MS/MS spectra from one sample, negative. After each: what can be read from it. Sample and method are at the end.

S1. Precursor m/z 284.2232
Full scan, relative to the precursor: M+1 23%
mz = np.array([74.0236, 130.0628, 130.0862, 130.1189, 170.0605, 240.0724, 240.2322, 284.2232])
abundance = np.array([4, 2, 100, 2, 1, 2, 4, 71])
label = ["C2H4NO2-", "", "C6H12NO2- loss of C10H18O", "", "", "", "", "C16H30NO3- (precursor)"]
ID: Likely formula C16H31NO3 ([M-H]-, ion C16H30NO3-). Estimated probability 0.74. It comes off at 343 s. Energy setting: 40.
Candidates for C16H31NO3 [M-H]-, with the chance of each: 0.28 Leu-C10:0, CCCCCCCCCC(=O)NC(CC(C)C)C(=O)O | 0.11 2-(decanoylamino)hexanoic acid, CCCCCCCCCC(=O)NC(CCCC)C(=O)O | 0.07 Gly-C14:0, CCCCCCCCCCCCCC(=O)NCC(=O)O | 0.06 6-decanamidohexanoic acid, CCCCCCCCCC(=O)NCCCCCC(=O)O | 0.48 not listed

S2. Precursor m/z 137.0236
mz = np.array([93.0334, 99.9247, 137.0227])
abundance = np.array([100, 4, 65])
label = ["C6H5O- loss of CO2", "", "C7H5O3- (precursor)"]
ID: Likely formula C7H6O3 ([M-H]-, ion C7H5O3-). Estimated probability 0.82. It comes off at 344 s. Energy setting: 40.
Candidates for C7H6O3 [M-H]-, with the chance of each: 0.28 Salicylic acid, O=C(O)c1ccccc1O | 0.15 4-Hydroxybenzoic acid, O=C(O)c1ccc(O)cc1 | 0.09 O=C(O)C1=CC(=CO)C=C1 | 0.09 3-hydroxybenzoic acid, O=C(O)c1cccc(O)c1 | 0.39 not listed

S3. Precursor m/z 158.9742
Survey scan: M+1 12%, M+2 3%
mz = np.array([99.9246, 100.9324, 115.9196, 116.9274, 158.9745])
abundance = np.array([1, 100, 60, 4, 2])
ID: Likely inorganic or metal-containing ion. Estimated probability 0.80. It comes off at 348 s. Energy setting: 40.

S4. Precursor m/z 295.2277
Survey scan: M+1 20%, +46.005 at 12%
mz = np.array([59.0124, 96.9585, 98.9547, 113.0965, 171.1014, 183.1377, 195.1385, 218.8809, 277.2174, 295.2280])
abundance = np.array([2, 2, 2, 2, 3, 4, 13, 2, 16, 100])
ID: Composition C18H31O3-; not identified further. It comes off at 341 s. Energy setting: 40.

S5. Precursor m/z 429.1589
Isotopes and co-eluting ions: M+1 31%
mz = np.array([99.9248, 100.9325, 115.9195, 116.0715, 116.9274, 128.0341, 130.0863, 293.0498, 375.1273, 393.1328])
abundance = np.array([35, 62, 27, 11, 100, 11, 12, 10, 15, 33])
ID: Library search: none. No confident formula. Mass differences fit 2 H2O to 393.1328. By mass alone: 128.0341 C5H6NO3-, 116.0715 C5H10NO2-. It comes off at 344 s. Energy setting: 40.

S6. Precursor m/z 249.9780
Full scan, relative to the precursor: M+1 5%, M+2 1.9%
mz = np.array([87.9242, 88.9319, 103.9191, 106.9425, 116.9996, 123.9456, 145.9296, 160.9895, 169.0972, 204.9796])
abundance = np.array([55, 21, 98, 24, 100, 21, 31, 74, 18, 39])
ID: Likely iron adduct ion: FeC7H6N4O3-. Estimated probability 0.63. It comes off at 349 s. Energy setting: 40.

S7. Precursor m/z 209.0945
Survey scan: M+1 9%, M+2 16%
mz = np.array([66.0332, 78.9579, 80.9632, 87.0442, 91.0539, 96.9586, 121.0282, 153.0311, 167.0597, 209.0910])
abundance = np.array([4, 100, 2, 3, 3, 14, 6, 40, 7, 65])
label = ["", "O3P- loss of C8H18O", "", "", "", "", "", "C4H10O4P- loss of C4H8", "", "C8H18O4P- (precursor)"]
ID: [M-H]- of C8H19O4P; a weak lead is Di-n-butyl phosphate, CCCCOP(=O)(O)OCCCC or something close to it. Estimated probability 0.52. It comes off at 344 s. Energy setting: 40.
Candidates for C8H19O4P [M-H]-, with the chance of each: 0.45 Di-n-butyl phosphate, CCCCOP(=O)(O)OCCCC | 0.04 ditert-butyl hydrogen phosphate, CC(C)(C)OP(=O)(O)OC(C)(C)C | 0.04 bis(2-methylpropyl) hydrogen phosphate, CC(C)COP(=O)(O)OCC(C)C | 0.47 not listed

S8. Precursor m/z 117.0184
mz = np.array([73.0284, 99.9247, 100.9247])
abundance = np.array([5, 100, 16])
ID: Composition C4H5O4-; not identified further. The spectrum may be mixed. It comes off at 347 s. Energy setting: 40.

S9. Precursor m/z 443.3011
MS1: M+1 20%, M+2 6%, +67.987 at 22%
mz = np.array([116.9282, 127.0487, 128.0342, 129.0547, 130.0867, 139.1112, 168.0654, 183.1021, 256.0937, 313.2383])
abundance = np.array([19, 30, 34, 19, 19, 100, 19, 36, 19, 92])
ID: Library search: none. Ranked ion formulas (unconfirmed): C25H39N4O3- (75% of fragment height). By mass alone: 128.0342 C5H6NO3-. It comes off at 345 s. Energy setting: 40.

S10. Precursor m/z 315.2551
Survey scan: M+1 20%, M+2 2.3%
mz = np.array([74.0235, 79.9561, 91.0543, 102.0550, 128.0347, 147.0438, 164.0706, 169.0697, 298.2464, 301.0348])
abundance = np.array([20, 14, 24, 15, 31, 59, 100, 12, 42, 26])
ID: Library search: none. No confident formula. By mass alone: 102.0550 C4H8NO2-, 91.0543 C7H7-, 74.0235 C2H4NO2-. Commonly read as 74.0235 (glycinate), though other structures fit. It comes off at 340 s. Energy setting: 40.

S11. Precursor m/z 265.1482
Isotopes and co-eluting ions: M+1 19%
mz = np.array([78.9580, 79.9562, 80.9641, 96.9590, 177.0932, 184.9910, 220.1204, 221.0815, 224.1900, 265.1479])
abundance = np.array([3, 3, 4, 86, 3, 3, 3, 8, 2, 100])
label = ["", "", "HO3S- loss of C12H24O", "HO4S- loss of C12H24", "", "", "", "C9H17O4S- loss of C3H8", "", "C12H25O4S- (precursor)"]
ID: Likely Dodecyl sulfate, CCCCCCCCCCCCOS(=O)(=O)O or a close isomer (C12H26O4S, [M-H]-). Class: Organic sulfuric acids and derivatives. Estimated probability 0.70. It comes off at 343 s. Energy setting: 40.
Candidates for C12H26O4S [M-H]-, with the chance of each: 0.39 Dodecyl sulfate, CCCCCCCCCCCCOS(=O)(=O)O | 0.61 not listed

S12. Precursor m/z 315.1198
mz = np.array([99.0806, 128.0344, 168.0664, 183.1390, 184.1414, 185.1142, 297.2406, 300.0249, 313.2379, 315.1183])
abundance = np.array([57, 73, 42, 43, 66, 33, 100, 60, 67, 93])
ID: Composition C13H19N2O7-; not identified further. A better scan would help confirm this. The spectrum may be mixed. It comes off at 341 s. Energy setting: 40.

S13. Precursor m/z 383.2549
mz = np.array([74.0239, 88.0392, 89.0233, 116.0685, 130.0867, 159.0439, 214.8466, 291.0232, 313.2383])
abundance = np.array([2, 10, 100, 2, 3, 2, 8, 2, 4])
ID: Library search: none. Ranked ion formulas (unconfirmed): C20H35N2O5- (78% of fragment height). If right, neutral C20H36N2O5, [M-H]-. Assuming C20H35N2O5-: assigned ions: 89.0233 C3H5O3-, 88.0392 C3H6NO2-. It comes off at 340 s. Energy setting: 40.

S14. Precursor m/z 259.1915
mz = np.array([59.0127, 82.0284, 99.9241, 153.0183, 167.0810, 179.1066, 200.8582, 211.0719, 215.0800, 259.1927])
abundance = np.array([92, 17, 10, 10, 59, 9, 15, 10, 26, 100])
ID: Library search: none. No confident formula. By mass alone: 59.0127 C2H3O2-. The spectrum may be mixed. It comes off at 342 s. Energy setting: 40.

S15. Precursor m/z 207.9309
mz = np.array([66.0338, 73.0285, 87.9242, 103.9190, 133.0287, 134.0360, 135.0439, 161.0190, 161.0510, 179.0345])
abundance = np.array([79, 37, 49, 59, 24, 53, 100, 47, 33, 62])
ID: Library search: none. No confident formula. The spectrum may be mixed. It comes off at 347 s. Energy setting: 40.
